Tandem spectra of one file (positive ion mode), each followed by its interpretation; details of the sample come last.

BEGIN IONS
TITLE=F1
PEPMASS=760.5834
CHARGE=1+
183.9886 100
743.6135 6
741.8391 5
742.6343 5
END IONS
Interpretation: Ion formula probably C42H83NO8P+. This scan alone may not settle the call. RT 4177 s.

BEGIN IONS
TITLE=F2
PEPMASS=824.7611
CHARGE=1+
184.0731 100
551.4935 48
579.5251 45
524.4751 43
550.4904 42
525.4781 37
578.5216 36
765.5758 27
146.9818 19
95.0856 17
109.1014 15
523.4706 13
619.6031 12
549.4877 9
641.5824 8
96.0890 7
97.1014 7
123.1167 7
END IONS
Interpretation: Low-mass fragments fit 123.1167 C9H15+, 109.1014 C8H13+, 97.1014 C7H13+, 95.0856 C7H11+. RT 4186 s.

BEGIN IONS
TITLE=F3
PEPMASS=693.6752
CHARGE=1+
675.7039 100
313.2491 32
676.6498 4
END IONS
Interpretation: Ion formula probably C45H89O4+. This scan alone may not settle the call. Some main peaks are unassigned, so the spectrum may be mixed. RT 4117 s.

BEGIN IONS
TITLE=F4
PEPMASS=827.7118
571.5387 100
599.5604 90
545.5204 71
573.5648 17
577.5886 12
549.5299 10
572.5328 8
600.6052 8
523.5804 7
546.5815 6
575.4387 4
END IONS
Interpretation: Ion formula probably C51H96NaO6+. Another ion of the same compound would help confirm this. RT 4191 s.

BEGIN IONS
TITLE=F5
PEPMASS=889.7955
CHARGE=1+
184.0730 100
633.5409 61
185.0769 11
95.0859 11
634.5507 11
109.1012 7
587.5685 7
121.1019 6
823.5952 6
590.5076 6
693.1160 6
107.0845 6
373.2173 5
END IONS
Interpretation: Low-mass fragments fit 109.1012 C8H13+, 95.0859 C7H11+. RT 4191 s.

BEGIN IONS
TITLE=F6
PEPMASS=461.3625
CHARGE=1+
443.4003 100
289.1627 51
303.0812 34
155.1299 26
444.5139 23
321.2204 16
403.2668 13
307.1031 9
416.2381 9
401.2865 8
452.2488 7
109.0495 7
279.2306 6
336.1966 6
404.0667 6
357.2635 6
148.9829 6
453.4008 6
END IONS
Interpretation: Ion formula probably C29H49O4+. This scan alone may not settle the call. RT 4168 s.

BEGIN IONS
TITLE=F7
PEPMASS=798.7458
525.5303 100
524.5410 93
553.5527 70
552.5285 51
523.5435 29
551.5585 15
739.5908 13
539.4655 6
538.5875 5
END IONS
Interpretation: Ion formula probably C49H98NO6+. The selected precursor is its M+2 isotope peak. RT 4187 s.

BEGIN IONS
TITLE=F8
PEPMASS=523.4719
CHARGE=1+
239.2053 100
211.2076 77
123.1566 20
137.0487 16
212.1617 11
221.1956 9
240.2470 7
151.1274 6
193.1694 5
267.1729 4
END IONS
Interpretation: The ion is C33H63O4+. This scan alone may not settle the call. RT 4192 s.

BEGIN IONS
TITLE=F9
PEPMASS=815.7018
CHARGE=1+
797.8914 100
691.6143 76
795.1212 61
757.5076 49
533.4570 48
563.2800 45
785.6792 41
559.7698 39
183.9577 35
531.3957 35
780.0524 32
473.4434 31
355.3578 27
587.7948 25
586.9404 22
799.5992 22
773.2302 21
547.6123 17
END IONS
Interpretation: Ion formula probably C47H96N2O6P+. This scan alone may not settle the call. RT 4124 s.

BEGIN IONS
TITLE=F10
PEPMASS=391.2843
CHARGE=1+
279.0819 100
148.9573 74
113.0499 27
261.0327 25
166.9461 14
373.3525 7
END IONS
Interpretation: Ion formula probably C24H39O4+. This scan alone may not settle the call. Some main peaks are unassigned, so the spectrum may be mixed. RT 4176 s.

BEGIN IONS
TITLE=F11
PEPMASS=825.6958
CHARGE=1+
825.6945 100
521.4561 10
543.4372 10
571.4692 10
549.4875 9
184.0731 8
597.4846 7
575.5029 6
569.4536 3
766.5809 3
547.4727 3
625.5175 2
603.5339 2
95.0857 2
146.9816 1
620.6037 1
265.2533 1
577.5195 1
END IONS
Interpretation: Low-mass fragments fit 95.0857 C7H11+. RT 4143 s.

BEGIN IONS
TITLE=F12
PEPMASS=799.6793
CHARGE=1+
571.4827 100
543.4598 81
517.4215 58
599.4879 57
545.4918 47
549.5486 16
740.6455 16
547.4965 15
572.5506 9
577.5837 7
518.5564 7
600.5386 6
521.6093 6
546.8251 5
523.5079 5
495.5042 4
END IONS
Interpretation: Ion formula probably C49H92NaO6+. This scan alone may not settle the call. RT 4139 s.

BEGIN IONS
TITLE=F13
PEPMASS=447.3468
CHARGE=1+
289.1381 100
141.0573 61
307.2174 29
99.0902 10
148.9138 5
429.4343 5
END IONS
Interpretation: Ion formula probably C28H47O4+. This scan alone may not settle the call. Some main peaks are unassigned, so the spectrum may be mixed. RT 4142 s.

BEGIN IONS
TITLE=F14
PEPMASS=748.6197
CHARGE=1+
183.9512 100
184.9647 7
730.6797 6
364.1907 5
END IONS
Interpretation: Ion formula probably C42H87NO7P+. This scan alone may not settle the call. Some main peaks are unassigned, so the spectrum may be mixed. RT 4135 s.

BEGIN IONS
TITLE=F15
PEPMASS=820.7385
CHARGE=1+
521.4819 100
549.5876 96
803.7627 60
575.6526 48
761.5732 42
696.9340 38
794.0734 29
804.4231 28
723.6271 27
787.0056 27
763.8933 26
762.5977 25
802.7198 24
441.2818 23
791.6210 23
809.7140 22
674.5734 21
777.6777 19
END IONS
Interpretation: Ion formula probably C51H98NO6+. RT 4133 s.

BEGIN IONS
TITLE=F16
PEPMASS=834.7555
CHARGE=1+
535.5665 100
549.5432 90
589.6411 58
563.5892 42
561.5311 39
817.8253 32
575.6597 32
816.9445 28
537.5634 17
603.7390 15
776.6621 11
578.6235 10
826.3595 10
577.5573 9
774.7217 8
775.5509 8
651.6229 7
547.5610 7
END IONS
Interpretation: Ion formula probably C52H100NO6+. RT 4163 s.

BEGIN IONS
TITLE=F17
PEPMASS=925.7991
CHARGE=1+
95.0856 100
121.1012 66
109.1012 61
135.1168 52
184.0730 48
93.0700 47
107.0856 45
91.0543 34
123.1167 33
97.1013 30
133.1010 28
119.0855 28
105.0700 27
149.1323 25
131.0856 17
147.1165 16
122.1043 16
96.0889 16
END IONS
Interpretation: Low-mass fragments fit 149.1323 C11H17+, 147.1165 C11H15+, 135.1168 C10H15+, 133.1010 C10H13+, 131.0856 C10H11+, 123.1167 C9H15+, 121.1012 C9H13+, 119.0855 C9H11+, 109.1012 C8H13+, 107.0856 C8H11+, 105.0700 C8H9+, 97.1013 C7H13+, 95.0856 C7H11+, 93.0700 C7H9+, 91.0543 C7H7+. RT 4177 s.

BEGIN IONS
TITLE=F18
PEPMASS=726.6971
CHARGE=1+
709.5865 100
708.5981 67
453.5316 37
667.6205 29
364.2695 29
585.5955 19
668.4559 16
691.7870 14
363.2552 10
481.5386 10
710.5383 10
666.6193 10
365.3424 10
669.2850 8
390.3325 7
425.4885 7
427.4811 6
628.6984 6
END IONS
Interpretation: Ion formula probably C45H92NO5+. RT 4179 s.

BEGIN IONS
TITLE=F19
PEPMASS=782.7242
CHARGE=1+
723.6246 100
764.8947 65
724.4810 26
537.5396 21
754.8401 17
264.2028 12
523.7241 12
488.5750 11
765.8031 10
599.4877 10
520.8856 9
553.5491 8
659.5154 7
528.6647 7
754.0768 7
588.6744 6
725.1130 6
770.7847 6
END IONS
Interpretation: Ion formula probably C48H96NO6+. RT 4149 s.

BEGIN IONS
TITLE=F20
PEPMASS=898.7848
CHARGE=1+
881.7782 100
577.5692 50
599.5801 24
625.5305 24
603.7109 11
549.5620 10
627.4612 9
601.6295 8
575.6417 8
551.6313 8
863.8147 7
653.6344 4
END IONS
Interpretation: Ion formula probably C57H104NO6+. RT 4185 s.

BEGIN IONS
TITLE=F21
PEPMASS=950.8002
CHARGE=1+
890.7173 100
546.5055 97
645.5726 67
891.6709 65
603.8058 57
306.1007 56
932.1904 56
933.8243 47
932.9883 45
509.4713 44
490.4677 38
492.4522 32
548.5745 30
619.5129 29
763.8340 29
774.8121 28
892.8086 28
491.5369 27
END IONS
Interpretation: Ion formula probably C57H108NO9+. This scan alone may not settle the call. RT 4125 s.

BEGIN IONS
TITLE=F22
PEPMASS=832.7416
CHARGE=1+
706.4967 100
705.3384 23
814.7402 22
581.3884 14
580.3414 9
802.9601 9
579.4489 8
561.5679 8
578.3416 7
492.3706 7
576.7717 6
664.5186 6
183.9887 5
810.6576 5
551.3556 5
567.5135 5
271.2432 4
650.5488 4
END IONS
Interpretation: Ion formula probably C52H98NO6+. This scan alone may not settle the call. RT 4130 s.

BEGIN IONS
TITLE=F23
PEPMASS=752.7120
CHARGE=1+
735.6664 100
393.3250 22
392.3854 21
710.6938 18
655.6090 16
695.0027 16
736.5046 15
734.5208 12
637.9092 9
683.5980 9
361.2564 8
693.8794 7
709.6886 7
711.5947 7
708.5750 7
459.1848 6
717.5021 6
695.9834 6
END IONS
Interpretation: Ion formula probably C47H94NO5+. RT 4176 s.

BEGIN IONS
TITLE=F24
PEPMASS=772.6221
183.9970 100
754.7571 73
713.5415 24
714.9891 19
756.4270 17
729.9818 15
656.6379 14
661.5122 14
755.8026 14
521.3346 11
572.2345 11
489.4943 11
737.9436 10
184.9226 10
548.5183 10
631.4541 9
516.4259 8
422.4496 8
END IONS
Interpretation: Ion formula probably C44H87NO7P+. RT 4125 s.

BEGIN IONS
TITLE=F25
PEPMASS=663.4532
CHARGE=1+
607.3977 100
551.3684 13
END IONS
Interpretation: The ion is C42H64O4P+. This scan alone may not settle the call. Some main peaks are unassigned, so the spectrum may be mixed. RT 4128 s.

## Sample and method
Species: Homo sapiens
Instrument: LTQ Orbitrap Velos
Method: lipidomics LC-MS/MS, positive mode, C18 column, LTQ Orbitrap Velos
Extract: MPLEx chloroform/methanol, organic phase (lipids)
Time: 0 h
Treatment: pandemic H1N1 influenza virus (Cal04)
Material: cultured lung cells, lipid extract
Strain: Calu-3
Dataset: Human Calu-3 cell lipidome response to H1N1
